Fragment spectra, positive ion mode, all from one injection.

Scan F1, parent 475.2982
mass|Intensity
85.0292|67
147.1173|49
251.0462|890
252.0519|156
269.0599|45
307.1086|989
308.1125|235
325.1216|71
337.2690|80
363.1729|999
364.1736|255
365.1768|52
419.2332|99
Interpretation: Likely formula C28H43O4P ([M+H]+, ion C28H44O4P+). Class: Organic phosphoric acids and derivatives. Estimated probability 0.90. It comes off at 8.4 min.
Peaks:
- 419.2332 C24H36O4P+
- 363.1729 C20H28O4P+
- 307.1086 C16H20O4P+
- 251.0462 C12H12O4P+
- 147.1173 C11H15+
Possible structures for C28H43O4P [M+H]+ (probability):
- bis(2,4-ditert-butylphenyl) hydrogen phosphate, CC(C)(C)c1ccc(OP(=O)(O)Oc2ccc(C(C)(C)C)cc2C(C)(C)C)c(C(C)(C)C)c1, p=0.30
- bis(2,6-ditert-butylphenyl) hydrogen phosphate, CC(C)(C)c1cccc(C(C)(C)C)c1OP(=O)(O)Oc1c(C(C)(C)C)cccc1C(C)(C)C, p=0.07
- CC(C)(C)CC(C)(C)c1ccc(OP(=O)(O)Oc2ccc(C(C)(C)CC(C)(C)C)cc2)cc1, p=0.04
- bis(3,5-ditert-butylphenyl) hydrogen phosphate, CC(C)(C)c1cc(OP(=O)(O)Oc2cc(C(C)(C)C)cc(C(C)(C)C)c2)cc(C(C)(C)C)c1, p=0.03
- none of these, p=0.56

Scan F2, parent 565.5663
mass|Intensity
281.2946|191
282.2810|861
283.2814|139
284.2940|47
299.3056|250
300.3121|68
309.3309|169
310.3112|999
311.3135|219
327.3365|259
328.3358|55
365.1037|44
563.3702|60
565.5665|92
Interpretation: Ion formula probably C36H73N2O2+. This spectrum alone may not be enough to confirm it. Estimated probability 0.78. It comes off at 13.1 min.
Peaks:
- 565.5665 C36H73N2O2+ precursor
- 327.3365 C20H43N2O+
- 310.3112 C20H40NO+
- 299.3056 C18H39N2O+
- 284.2940 C18H38NO+
- 281.2946 C18H37N2+
Possible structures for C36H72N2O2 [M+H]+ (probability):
- N-[2-(hexadecanoylamino)ethyl]octadecanamide, CCCCCCCCCCCCCCCCCC(=O)NCCNC(=O)CCCCCCCCCCCCCCC, p=0.11
- CCCCCCCCCCCCCCCC(=O)NCCN(CC)C(=O)CCCCCCCCCCCCCCC (in silico), p=0.05
- none of these, p=0.84

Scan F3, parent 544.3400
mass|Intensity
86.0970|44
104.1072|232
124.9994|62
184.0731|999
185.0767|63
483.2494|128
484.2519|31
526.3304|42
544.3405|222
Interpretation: Probably LPC 20:4, C28H50NO7P, as [M+H]+. Estimated probability 0.88. It comes off at 6.8 min.
Peaks:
- 544.3405 C28H51NO7P+ precursor
- 526.3304 C28H49NO6P+
- 184.0731 C5H15NO4P+
- 124.9994 C2H6O4P+
- 104.1072 C5H14NO+
- 86.0970 C5H12N+

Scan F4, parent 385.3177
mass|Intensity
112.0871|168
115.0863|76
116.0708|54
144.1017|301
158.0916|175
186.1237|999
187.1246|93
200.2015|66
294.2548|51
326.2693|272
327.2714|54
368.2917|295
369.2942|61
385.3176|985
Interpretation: [M+H]+ of C20H40N4O3; probably Ethyl lauroyl arginate, CCCCCCCCCCCC(=O)NC(CCCN=C(N)N)C(=O)OCC or a near isomer. Class: Carboxylic acids and derivatives. Estimated probability 0.79. It comes off at 6.2 min.
Peaks:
- 385.3176 C20H41N4O3+ precursor
- 368.2917 C20H38N3O3+
- 326.2693 C19H36NO3+
- 294.2548 C17H32N3O+
- 200.2015 C12H26NO+
- 186.1237 C8H16N3O2+
- 158.0916 C6H12N3O2+
- 144.1017 C7H14NO2+
- 116.0708 C5H10NO2+
- 115.0863 C5H11N2O+
- 112.0871 C5H10N3+
Possible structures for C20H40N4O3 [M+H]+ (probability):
- Ethyl lauroyl arginate, CCCCCCCCCCCC(=O)NC(CCCN=C(N)N)C(=O)OCC, p=0.79
- none of these, p=0.21

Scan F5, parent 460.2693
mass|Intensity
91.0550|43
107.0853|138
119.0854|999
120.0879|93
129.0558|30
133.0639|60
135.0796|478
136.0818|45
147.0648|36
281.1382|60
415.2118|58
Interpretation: Low-mass fragments fit 119.0854 C9H11+, 107.0853 C8H11+. Formula: undetermined. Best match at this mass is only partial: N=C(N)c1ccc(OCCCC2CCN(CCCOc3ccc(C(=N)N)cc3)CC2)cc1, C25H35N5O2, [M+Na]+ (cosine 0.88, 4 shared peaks). It comes off at 6.3 min.

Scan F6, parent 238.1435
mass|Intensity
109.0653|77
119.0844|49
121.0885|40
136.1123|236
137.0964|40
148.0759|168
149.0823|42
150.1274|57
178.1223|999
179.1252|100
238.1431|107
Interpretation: Likely formula C13H19NO3 ([M+H]+, ion C13H20NO3+). Estimated probability 0.86. It comes off at 5.4 min.
Peaks:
- 238.1431 C13H20NO3+ precursor
- 178.1223 C11H16NO+
- 150.1274 C10H16N+
- 148.0759 C9H10NO+
- 137.0964 C9H13O+
- 136.1123 C9H14N+
- 109.0653 C7H9O+

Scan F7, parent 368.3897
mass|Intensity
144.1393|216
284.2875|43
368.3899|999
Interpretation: Likely formula C24H49NO ([M+H]+, ion C24H50NO+). A better scan would help confirm this. Estimated probability 0.91. It comes off at 10.4 min.
Peaks:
- 368.3899 C24H50NO+ precursor
- 144.1393 C8H18NO+
Possible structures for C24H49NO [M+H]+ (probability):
- N-hexadecyloctanamide, CCCCCCCCCCCCCCCCNC(=O)CCCCCCC, p=0.41
- none of these, p=0.59

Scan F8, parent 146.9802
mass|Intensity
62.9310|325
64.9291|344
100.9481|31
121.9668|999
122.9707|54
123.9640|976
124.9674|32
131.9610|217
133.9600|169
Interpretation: Reads as inorganic or metal-containing ion. Estimated probability 0.80. It comes off at 13.1 min.

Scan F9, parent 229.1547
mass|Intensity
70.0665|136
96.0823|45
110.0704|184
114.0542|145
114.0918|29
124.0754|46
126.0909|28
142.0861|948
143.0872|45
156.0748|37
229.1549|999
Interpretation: Tentatively Tmap, CC(C(=O)N1CCCC1C(=O)[O-])[N+](C)(C)C (C11H21N2O3, [M]+). Estimated probability 0.67. It comes off at 0.4 min.
Peaks:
- 229.1549 C11H21N2O3+ precursor
- 142.0861 C7H12NO2+
- 124.0754 C7H10NO+
- 114.0542 C5H8NO2+
Possible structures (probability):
- Tmap, CC(C(=O)N1CCCC1C(=O)[O-])[N+](C)(C)C as [M]+, p=0.67
- C[N+](C)(C)CCC(=O)N1CCCC1C(=O)O as [M]+ (in silico), p=0.03
- none of these, p=0.30

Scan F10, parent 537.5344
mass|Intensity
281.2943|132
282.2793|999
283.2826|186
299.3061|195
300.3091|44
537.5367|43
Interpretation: [M+H]+ of C34H68N2O2; a weak lead is N-[2-(hexadecanoylamino)ethyl]hexadecanamide, CCCCCCCCCCCCCCCC(=O)NCCNC(=O)CCCCCCCCCCCCCCC or something close to it. Class: Fatty Acyls. Estimated probability 0.68. It comes off at 12.0 min.
Peaks:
- 537.5367 C34H69N2O2+ precursor
- 299.3061 C18H39N2O+
- 282.2793 C18H36NO+
- 281.2943 C18H37N2+
Possible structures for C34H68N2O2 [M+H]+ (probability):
- N-[2-(hexadecanoylamino)ethyl]hexadecanamide, CCCCCCCCCCCCCCCC(=O)NCCNC(=O)CCCCCCCCCCCCCCC, p=0.68
- none of these, p=0.32

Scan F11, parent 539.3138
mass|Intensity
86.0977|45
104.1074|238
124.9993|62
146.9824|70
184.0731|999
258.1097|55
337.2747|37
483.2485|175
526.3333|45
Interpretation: Precursor loses C4H8 to 483.2485. Low-mass fragments fit 104.1074 C5H14NO+. Formula: undetermined. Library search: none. It comes off at 6.9 min.

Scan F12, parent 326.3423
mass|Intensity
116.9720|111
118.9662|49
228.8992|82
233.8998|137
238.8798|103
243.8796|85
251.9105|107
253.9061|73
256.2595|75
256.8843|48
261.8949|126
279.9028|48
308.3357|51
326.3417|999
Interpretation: Ion formula probably C21H44NO+. A better scan would help confirm this. It comes off at 10.4 min.

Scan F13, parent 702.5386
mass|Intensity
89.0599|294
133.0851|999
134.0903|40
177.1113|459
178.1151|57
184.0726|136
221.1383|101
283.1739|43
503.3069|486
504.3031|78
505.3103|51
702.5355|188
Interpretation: Ion formula probably C35H76NO12+. Estimated probability 0.63. It comes off at 8.1 min.
Peaks:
- 702.5355 C35H76NO12+ precursor
- 504.3031 C21H46NO12+
- 503.3069 C22H47O12+
- 283.1739 C12H27O7+
- 221.1383 C10H21O5+
- 184.0726 C9H12O4+•
- 177.1113 C8H17O4+
- 133.0851 C6H13O3+
- 89.0599 C4H9O2+
Possible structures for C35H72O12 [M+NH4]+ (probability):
- CCCCCCCCCCCCCOCCOCCOCCOCCOCCOCCOCCOCCOCCOCCOCCO, p=0.26
- CCCCCCCCCCCC(C)OCCOCCOCCOCCOCCOCCOCCOCCOCCOCCOCCO (in silico), p=0.04
- none of these, p=0.70

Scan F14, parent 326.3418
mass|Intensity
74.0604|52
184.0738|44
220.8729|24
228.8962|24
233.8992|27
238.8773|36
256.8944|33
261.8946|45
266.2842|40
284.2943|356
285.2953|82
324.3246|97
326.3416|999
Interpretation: Ion formula probably C21H44NO+. Estimated probability 0.80. It comes off at 9.8 min.
Peaks:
- 326.3416 C21H44NO+ precursor
- 284.2943 C18H38NO+
- 266.2842 C18H36N+
- 74.0604 C3H8NO+
Possible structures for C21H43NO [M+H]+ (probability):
- N-propan-2-yloctadecanamide, CCCCCCCCCCCCCCCCCC(=O)NC(C)C, p=0.10
- 16-methyl-N-propan-2-ylheptadecanamide, CC(C)CCCCCCCCCCCCCCC(=O)NC(C)C, p=0.04
- none of these, p=0.86

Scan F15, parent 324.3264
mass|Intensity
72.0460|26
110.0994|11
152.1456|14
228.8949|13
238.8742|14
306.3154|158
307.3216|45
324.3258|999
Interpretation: Likely formula C21H41NO ([M+H]+, ion C21H42NO+). Estimated probability 0.75. It comes off at 9.6 min.
Peaks:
- 324.3258 C21H42NO+ precursor
- 306.3154 C21H40N+

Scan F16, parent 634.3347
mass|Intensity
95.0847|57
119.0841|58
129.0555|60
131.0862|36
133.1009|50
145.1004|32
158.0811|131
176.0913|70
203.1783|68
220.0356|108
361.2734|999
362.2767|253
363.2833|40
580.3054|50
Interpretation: Ion formula probably C30H53NO11P+. Estimated probability 0.54. It comes off at 6.6 min.
Peaks:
- 580.3054 C30H47NO8P+
- 361.2734 C23H37O3+
- 220.0356 C7H11NO5P+
- 203.1783 C15H23+
- 176.0913 C7H14NO4+
- 158.0811 C7H12NO3+
- 133.1009 C10H13+
- 129.0555 C6H9O3+
- 95.0847 C7H11+

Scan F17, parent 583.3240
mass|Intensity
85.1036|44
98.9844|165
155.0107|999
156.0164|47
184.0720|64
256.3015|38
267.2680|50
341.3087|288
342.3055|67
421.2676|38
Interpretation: Probably LPI 18:0, C27H53O12P, as [M+H-H2O]+. Estimated probability 0.78. It comes off at 7.4 min.
Peaks:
- 267.2680 C18H35O+
- 155.0107 C3H8O5P+
- 98.9844 H4O4P+

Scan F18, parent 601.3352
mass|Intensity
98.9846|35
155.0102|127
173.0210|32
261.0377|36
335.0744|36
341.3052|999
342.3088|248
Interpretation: Probably LPI 18:0, C27H53O12P, as [M+H]+. Estimated probability 0.78. It comes off at 7.4 min.
Peaks:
- 341.3052 C21H41O3+
- 155.0102 C3H8O5P+

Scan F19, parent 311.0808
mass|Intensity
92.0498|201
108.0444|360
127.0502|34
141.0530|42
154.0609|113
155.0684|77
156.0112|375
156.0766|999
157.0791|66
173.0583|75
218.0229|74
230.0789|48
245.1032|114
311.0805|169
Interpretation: [M+H]+ of C12H14N4O4S, probably Sulfadimethoxine, COc1cc(NS(=O)(=O)c2ccc(N)cc2)nc(OC)n1. Estimated probability 0.79. It comes off at 4.4 min.
Peaks:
- 311.0805 C12H15N4O4S+ precursor
- 245.1032 C12H13N4O2+
- 218.0229 C6H8N3O4S+ from *S(=O)(=O)Nc1cc(OC)nc(OC)n1
- 156.0766 C6H10N3O2+ from *Nc1cc(OC)nc(OC)n1
- 156.0112 C6H6NO2S+ from *S(=O)(=O)c1ccc(N)cc1
- 154.0609 C6H8N3O2+ from *Nc1cc(OC)nc(OC)n1
- 108.0444 C6H6NO+
- 92.0498 C6H6N+ from *c1ccc(N)cc1
Possible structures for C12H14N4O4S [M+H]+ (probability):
- Sulfadimethoxine, COc1cc(NS(=O)(=O)c2ccc(N)cc2)nc(OC)n1, p=0.79
- sulphamoprine, COc1cc(OC)nc(NS(=O)(=O)c2ccc(N)cc2)n1, p=0.09
- Sulfadoxine, COc1ncnc(NS(=O)(=O)c2ccc(N)cc2)c1OC, p=0.05
- none of these, p=0.07

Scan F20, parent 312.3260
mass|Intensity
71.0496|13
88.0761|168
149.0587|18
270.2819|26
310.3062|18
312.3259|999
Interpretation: Likely formula C20H41NO ([M+H]+, ion C20H42NO+). Estimated probability 0.83. It comes off at 9.4 min.
Peaks:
- 312.3259 C20H42NO+ precursor
- 88.0761 C4H10NO+
- 71.0496 C4H7O+
Possible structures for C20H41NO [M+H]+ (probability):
- N-hexadecylbutanamide, CCCCCCCCCCCCCCCCNC(=O)CCC, p=0.06
- N-decyldecanamide, CCCCCCCCCCNC(=O)CCCCCCCCC, p=0.03
- 4-hexadecylmorpholine, CCCCCCCCCCCCCCCCN1CCOCC1, p=0.03
- none of these, p=0.88

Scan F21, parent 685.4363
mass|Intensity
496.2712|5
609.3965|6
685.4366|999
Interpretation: Ion formula probably C42H63NaO4P+. Another ion of the same compound would help confirm this. It comes off at 11.8 min.

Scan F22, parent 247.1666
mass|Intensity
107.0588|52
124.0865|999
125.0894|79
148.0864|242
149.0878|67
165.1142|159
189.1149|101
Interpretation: Ion formula probably C12H19N6+. Estimated probability 0.74. It comes off at 13.1 min.
Peaks:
- 165.1142 C8H13N4+
- 148.0864 C8H10N3+
- 124.0865 C6H10N3+

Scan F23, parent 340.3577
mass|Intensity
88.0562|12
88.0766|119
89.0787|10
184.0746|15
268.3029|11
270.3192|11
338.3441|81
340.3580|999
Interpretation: Likely formula C22H45NO ([M+H]+, ion C22H46NO+). A better scan would help confirm this. Estimated probability 0.86. It comes off at 10.0 min.
Peaks:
- 340.3580 C22H46NO+ precursor
- 88.0766 C4H10NO+
Possible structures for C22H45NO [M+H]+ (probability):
- 4-octadecylmorpholine, CCCCCCCCCCCCCCCCCCN1CCOCC1, p=0.13
- N-octadecylbutanamide, CCCCCCCCCCCCCCCCCCNC(=O)CCC, p=0.03
- none of these, p=0.84

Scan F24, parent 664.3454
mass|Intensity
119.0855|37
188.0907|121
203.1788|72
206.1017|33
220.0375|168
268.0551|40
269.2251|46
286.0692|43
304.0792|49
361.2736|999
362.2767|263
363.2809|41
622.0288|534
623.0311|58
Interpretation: Likely formula C31H54NO12P ([M+H]+, ion C31H55NO12P+). Estimated probability 0.88. It comes off at 6.6 min.
Peaks:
- 361.2736 C23H37O3+
- 304.0792 C8H19NO9P+
- 269.2251 C20H29+
- 220.0375 C7H11NO5P+
- 203.1788 C15H23+
- 188.0907 C8H14NO4+
Possible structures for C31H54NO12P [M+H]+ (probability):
- CCCCCC=CCC=CCC=CCC=CCCCC(=O)OC(CO)COP(=O)(O)OCCNCC1(O)OCC(O)C(O)C1O (in silico), p=0.15
- CCCCCC=CCC=CCC=CCC=CCCCC(=O)OCC(O)COP(=O)(O)OCCNCC1(O)OCC(O)C(O)C1O (in silico), p=0.06
- none of these, p=0.79

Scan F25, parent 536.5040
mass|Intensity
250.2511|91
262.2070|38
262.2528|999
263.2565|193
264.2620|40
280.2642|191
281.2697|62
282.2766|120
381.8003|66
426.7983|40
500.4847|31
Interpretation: Tentatively the lipid Cer 34:2;O2 (C34H65NO3, [M+H]+). Another ion of the same compound would help confirm this. Estimated probability 0.57. It comes off at 10.9 min.
Peaks:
- 280.2642 C18H34NO+
- 262.2528 C18H32N+

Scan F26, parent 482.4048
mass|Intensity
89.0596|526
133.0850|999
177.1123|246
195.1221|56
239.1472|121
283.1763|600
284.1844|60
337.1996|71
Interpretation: Likely formula C25H52O7 ([M+NH4]+, ion C25H56NO7+). Class: Organooxygen compounds. Estimated probability 0.87. It comes off at 8.2 min.
Peaks:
- 283.1763 C12H27O7+
- 195.1221 C8H19O5+
Possible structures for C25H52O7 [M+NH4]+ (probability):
- CCCCCCCCCCCCCOCCOCCOCCOCCOCCOCCO, p=0.24
- CCCCCCCCCCCC(C)OCCOCCOCCOCCOCCOCCO (in silico), p=0.08
- none of these, p=0.68

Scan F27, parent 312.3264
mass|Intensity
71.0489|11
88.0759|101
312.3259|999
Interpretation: Likely formula C20H41NO ([M+H]+, ion C20H42NO+). Estimated probability 0.97. It comes off at 9.4 min.
Peaks:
- 312.3259 C20H42NO+ precursor
- 88.0759 C4H10NO+
- 71.0489 C4H7O+
Possible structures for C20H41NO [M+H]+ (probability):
- N-hexadecylbutanamide, CCCCCCCCCCCCCCCCNC(=O)CCC, p=0.46
- none of these, p=0.54

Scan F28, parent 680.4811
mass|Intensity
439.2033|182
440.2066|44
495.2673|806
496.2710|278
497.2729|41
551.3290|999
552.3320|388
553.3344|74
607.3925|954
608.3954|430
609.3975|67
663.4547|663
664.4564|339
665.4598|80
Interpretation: [M+NH4]+ of C42H63O4P, probably Tris(2,4-di-tert-butylphenyl)phosphate, CC(C)(C)c1ccc(OP(=O)(Oc2ccc(C(C)(C)C)cc2C(C)(C)C)Oc2ccc(C(C)(C)C)cc2C(C)(C)C)c(C(C)(C)C)c1. Class: Organic phosphoric acids and derivatives. Estimated probability 0.80. It comes off at 11.8 min.
Peaks:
- 663.4547 C42H64O4P+
- 607.3925 C38H56O4P+
- 551.3290 C34H48O4P+
- 495.2673 C30H40O4P+
- 439.2033 C26H32O4P+
Possible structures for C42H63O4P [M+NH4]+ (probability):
- Tris(2,4-di-tert-butylphenyl)phosphate, CC(C)(C)c1ccc(OP(=O)(Oc2ccc(C(C)(C)C)cc2C(C)(C)C)Oc2ccc(C(C)(C)C)cc2C(C)(C)C)c(C(C)(C)C)c1, p=0.80
- none of these, p=0.20

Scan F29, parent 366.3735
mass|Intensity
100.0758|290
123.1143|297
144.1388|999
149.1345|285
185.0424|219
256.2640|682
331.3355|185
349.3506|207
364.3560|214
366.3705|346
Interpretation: Ion formula probably C24H48NO+. Estimated probability 0.87. It comes off at 10.3 min.
Peaks:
- 366.3705 C24H48NO+ precursor
- 331.3355 C24H43+
- 256.2640 C16H34NO+
- 144.1388 C8H18NO+
- 100.0758 C5H10NO+

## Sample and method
Source given for the study: food metagenome
Mass spectrometer: maXis
Extract: ethanol
Material: ribeye
Food type: Beef_steaks_and_meat_raw
Setting: food
Method: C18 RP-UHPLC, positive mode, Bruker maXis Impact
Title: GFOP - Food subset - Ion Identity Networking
Keywords: GFOP, Food, FoodOmics, untargeted metabolomics
MassIVE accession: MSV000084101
